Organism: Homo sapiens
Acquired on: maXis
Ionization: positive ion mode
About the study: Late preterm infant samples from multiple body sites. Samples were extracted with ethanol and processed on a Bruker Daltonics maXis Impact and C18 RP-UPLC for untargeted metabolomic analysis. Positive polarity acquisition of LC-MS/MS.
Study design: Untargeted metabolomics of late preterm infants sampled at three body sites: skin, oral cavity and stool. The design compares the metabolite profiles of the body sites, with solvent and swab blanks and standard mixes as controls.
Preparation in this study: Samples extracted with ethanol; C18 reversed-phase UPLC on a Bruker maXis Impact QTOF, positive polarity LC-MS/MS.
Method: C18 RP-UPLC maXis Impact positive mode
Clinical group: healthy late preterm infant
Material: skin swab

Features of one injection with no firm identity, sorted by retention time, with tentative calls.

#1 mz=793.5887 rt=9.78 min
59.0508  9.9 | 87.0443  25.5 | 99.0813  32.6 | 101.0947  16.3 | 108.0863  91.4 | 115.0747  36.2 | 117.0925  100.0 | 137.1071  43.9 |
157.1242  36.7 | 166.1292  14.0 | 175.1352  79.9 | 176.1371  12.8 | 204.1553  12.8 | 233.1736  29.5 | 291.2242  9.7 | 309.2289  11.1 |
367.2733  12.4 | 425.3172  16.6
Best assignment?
By mass alone: 157.1242 C9H17O2+, 87.0443 C4H7O2+, 59.0508 C3H7O+. No confident formula. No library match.

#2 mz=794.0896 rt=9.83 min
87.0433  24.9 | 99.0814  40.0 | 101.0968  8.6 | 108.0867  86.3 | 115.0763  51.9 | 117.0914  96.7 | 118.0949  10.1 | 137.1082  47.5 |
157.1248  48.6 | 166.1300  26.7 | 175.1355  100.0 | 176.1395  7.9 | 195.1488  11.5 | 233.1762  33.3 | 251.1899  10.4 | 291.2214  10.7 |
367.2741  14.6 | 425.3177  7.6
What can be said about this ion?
By mass alone: 137.1082 C8H13N2+, 87.0433 C4H7O2+. No confident formula. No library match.

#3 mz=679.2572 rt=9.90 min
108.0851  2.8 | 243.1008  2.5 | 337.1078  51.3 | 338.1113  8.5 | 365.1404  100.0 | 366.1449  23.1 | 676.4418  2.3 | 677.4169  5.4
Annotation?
Tentative formulas, best first: C33H43O15+, score 0.24; C31H44NaO15+, score 0.08. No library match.

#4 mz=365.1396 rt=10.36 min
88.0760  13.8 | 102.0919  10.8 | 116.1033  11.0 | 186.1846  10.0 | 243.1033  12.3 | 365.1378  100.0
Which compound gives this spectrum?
Best ion formula, uncertain: C20H22NaO5+. This scan alone may not settle the call.

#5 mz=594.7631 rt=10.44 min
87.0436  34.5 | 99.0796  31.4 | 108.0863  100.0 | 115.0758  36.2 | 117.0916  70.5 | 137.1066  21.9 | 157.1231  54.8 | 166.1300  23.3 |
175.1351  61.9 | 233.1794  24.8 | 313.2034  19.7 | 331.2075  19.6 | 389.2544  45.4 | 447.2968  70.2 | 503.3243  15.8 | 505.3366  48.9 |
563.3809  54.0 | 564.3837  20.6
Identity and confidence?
By mass alone: 87.0436 C4H7O2+. No confident formula. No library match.

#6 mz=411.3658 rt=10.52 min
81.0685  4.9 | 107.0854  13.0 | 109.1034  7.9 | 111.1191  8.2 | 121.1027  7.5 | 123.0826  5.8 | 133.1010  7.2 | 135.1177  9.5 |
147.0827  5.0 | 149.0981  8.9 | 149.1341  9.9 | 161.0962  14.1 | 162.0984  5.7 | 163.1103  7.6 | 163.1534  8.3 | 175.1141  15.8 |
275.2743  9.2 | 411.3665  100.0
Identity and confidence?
C29H47O+; most likely C29H46O as [M+H]+. No structure assigned. Class: Steroids and steroid derivatives. This scan alone may not settle the call.
Ranked candidates for C29H46O [M+H]+: Stigmasta-4,6-dien-3-one, CCC(CCC(C)C1CCC2C3C=CC4=CC(=O)CCC4(C)C3CCC12C)C(C)C, p=0.35; Stigmasta-3,5-dien-7-one, CCC(CCC(C)C1CCC2C3C(=O)C=C4C=CCCC4(C)C3CCC12C)C(C)C, p=0.06; not listed, p=0.59
Annotated peaks: 411.3665 C29H47O+ (precursor); 275.2743 C20H35+ (C9H12O lost); 175.1141 C12H15O+; 163.1103 C11H15O+; 161.0962 C11H13O+; 149.1341 C11H17+; 149.0981 C10H13O+; 135.1177 C10H15+; 133.1010 C10H13+; 123.0826 C8H11O+; 121.1027 C9H13+; 107.0854 C8H11+; 81.0685 C6H9+

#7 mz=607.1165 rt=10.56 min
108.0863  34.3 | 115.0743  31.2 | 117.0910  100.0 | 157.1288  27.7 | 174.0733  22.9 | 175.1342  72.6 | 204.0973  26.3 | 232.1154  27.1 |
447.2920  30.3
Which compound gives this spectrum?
No confident formula. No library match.

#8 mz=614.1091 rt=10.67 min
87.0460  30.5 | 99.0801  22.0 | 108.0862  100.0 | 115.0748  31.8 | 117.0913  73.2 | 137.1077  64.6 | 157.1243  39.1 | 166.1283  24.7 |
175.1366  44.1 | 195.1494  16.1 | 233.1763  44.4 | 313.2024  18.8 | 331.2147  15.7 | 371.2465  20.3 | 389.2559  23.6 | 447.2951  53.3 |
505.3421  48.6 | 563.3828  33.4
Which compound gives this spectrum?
By mass alone: 157.1243 C9H17O2+, 87.0460 C4H7O2+. No confident formula. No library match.
